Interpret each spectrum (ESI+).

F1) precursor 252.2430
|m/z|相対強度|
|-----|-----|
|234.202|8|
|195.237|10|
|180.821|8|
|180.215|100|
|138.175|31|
Composition C15H30N3+; not identified further. This scan alone may not settle the call. Some main peaks are unassigned, so the spectrum may be mixed. RT 1028 s.

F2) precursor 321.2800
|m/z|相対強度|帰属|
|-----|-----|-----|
|321.278|100|C21H37O2+ precursor|
|303.268|8|C21H35O+|
|303.231|4||
|293.153|8||
|292.145|2||
|237.185|3|C15H25O2+|
|219.174|3|C15H23O+|
|209.153|2||
|195.138|2|C12H19O2+|
|193.158|2|C13H21O+|
|191.179|3|C14H23+|
|179.144|3|C12H19O+|
|177.127|2|C12H17O+|
|165.164|3|C12H21+|
|163.148|4|C12H19+|
|151.148|4|C11H19+|
|151.112|3|C10H15O+|
|149.133|3|C11H17+|
|149.060|4||
|140.143|5||
|139.112|4|C9H15O+|
|137.132|4|C10H17+|
|137.096|5|C9H13O+|
|135.117|3|C10H15+|
|135.081|3|C9H11O+|
|125.096|3|C8H13O+|
|123.117|10|C9H15+|
|123.080|3|C8H11O+|
|121.101|4|C9H13+|
|119.085|2|C9H11+|
|111.117|3|C8H15+|
|111.081|2|C7H11O+|
|109.101|10|C8H13+|
|107.086|2|C8H11+|
|97.101|3|C7H13+|
|95.086|6|C7H11+|
Best ion formula, uncertain: C21H37O2+. RT 1028 s.

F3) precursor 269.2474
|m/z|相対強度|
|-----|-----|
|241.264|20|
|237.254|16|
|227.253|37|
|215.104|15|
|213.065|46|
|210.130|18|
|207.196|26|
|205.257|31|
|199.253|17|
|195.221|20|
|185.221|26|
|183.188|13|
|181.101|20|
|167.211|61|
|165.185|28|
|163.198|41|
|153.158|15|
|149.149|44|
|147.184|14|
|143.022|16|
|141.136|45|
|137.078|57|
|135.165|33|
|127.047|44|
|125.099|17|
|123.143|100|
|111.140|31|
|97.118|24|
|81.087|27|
Composition C17H33O2+; not identified further. This scan alone may not settle the call. Some main peaks are unassigned, so the spectrum may be mixed. RT 1029 s.

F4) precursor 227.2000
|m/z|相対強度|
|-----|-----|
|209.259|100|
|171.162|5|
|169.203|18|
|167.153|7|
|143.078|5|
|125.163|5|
Composition C14H27O2+; not identified further. This scan alone may not settle the call. Some main peaks are unassigned, so the spectrum may be mixed. RT 1031 s.

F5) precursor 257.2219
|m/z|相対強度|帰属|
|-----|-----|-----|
|257.223|89|C14H29N2O2+ precursor|
|215.143|7||
|201.128|16||
|201.068|5||
|187.112|16||
|173.096|6||
|170.142|60||
|155.118|66|C8H15N2O+|
|154.123|16|C9H16NO+|
|153.139|27|C9H17N2+|
|144.138|100|C8H18NO+|
|135.080|6|C9H11O+|
|112.100|24||
|96.081|5|C6H10N+|
Best ion formula, uncertain: C14H29N2O2+. Another ion of the same compound would help confirm this. RT 1032 s.

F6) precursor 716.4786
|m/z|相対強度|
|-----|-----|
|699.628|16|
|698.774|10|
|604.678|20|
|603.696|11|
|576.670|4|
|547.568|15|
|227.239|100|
Composition C34H70NO14+; not identified further. This scan alone may not settle the call. RT 1035 s.

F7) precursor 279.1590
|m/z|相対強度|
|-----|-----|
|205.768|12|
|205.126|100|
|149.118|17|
Best ion formula, uncertain: C16H23O4+. This scan alone may not settle the call. Some main peaks are unassigned, so the spectrum may be mixed. RT 1038 s.

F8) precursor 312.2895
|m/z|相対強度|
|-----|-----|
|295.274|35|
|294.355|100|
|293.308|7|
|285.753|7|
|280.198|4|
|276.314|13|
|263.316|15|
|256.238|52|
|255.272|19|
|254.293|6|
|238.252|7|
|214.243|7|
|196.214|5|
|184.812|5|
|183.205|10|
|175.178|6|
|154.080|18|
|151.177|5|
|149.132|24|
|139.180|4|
Best ion formula, uncertain: C19H38NO2+. Some main peaks are unassigned, so the spectrum may be mixed. RT 1038 s.

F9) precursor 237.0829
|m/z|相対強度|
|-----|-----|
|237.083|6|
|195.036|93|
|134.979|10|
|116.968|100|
Likely calcium adduct ion: CaC8H21O3S+. RT 1042 s.

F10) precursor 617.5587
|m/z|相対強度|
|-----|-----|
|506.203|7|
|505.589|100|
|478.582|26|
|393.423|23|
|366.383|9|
Likely inorganic or metal-containing ion. RT 1045 s.

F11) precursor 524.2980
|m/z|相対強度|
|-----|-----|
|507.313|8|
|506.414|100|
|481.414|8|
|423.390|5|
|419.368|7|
Best ion formula, uncertain: C24H47NO9P+. This scan alone may not settle the call. Some main peaks are unassigned, so the spectrum may be mixed. RT 1048 s.

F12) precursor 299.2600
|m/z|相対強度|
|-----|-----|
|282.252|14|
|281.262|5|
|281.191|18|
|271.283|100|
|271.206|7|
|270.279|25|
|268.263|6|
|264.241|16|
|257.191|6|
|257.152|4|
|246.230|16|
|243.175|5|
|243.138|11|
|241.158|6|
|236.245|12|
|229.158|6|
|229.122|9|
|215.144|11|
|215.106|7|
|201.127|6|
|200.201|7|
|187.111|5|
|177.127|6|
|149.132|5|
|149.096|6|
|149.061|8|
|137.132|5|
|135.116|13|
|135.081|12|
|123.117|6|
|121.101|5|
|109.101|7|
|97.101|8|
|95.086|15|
Low-mass fragments fit 109.101 C8H13+, 97.101 C7H13+, 95.086 C7H11+. RT 1048 s.

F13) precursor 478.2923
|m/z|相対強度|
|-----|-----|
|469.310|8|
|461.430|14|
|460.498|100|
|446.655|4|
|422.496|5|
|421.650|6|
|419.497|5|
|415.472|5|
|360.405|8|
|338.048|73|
Composition C23H45NO7P+; not identified further. This scan alone may not settle the call. Some main peaks are unassigned, so the spectrum may be mixed. RT 1050 s.

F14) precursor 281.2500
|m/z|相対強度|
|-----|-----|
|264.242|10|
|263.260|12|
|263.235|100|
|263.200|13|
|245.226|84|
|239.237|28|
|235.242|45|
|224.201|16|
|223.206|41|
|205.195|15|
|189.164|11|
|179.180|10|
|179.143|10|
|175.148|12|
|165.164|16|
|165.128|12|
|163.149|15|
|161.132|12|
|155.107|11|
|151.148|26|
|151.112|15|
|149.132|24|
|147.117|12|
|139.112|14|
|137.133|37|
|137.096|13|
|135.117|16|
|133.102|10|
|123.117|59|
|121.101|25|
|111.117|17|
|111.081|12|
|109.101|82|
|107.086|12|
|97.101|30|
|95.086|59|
No annotation. RT 1050 s.

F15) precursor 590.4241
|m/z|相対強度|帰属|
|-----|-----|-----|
|478.386|8||
|447.259|5|C22H39O9+|
|435.344|6||
|335.258|6||
|291.232|73|C19H31O2+|
|273.221|4|C19H29O+|
|247.206|38|C17H27O+|
|209.117|16|C12H17O3+|
|191.107|6|C12H15O2+|
|177.112|23||
|165.091|42|C10H13O2+|
|163.112|6|C11H15O+|
|149.096|12|C10H13O+|
|147.081|16|C10H11O+|
|140.143|10||
|135.080|5|C9H11O+|
|133.086|100||
|131.070|5|C6H11O3+|
|121.065|34|C8H9O+|
|103.039|27|C4H7O3+|
[M+NH4]+ of C31H56O9; a weak lead is CCCCCCCCCc1ccc(OCCOCCOCCOCCOCCOCCOCCOCCO)cc1 or something close to it. RT 1051 s.
Structure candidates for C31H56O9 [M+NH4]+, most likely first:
  26% CCCCCCCCCc1ccc(OCCOCCOCCOCCOCCOCCOCCOCCO)cc1
  11% CCCCCCC(C)(C)c1ccc(OCCOCCOCCOCCOCCOCCOCCOCCO)cc1
  63% none of these

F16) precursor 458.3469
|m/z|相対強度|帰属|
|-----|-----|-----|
|315.181|20|C16H27O6+|
|291.232|28||
|247.206|37|C17H27O+|
|233.189|6||
|209.117|23|C12H17O3+|
|165.091|66|C10H13O2+|
|163.112|8|C11H15O+|
|147.081|17|C10H11O+|
|140.144|5||
|135.080|7|C9H11O+|
|133.086|59||
|123.117|4|C9H15+|
|121.065|100|C8H9O+|
|109.101|9|C8H13+|
|103.076|9|C5H11O2+|
|103.039|12|C4H7O3+|
|93.070|5|C7H9+|
[M+NH4]+ of C25H44O6; a weak lead is CCCCCCC(C)(C)c1ccc(OCCOCCOCCOCCOCCO)cc1 or something close to it. RT 1059 s.
Structure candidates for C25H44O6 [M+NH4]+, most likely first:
  39% CCCCCCC(C)(C)c1ccc(OCCOCCOCCOCCOCCO)cc1
  16% CCCCCCCCCc1ccc(OCCOCCOCCOCCOCCO)cc1
  45% none of these

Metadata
Sample origin: Homo sapiens
MS platform: LTQ Orbitrap Velos
Preparation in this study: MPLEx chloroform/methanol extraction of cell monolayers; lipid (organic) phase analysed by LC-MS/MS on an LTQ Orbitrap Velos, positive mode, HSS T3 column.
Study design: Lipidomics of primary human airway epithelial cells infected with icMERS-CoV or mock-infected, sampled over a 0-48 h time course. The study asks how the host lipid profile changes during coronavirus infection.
Treatment: icMERS-CoV infection
Method: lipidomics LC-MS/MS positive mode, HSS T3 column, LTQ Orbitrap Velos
Time: 12 h
Material: primary human airway epithelial cells
Study: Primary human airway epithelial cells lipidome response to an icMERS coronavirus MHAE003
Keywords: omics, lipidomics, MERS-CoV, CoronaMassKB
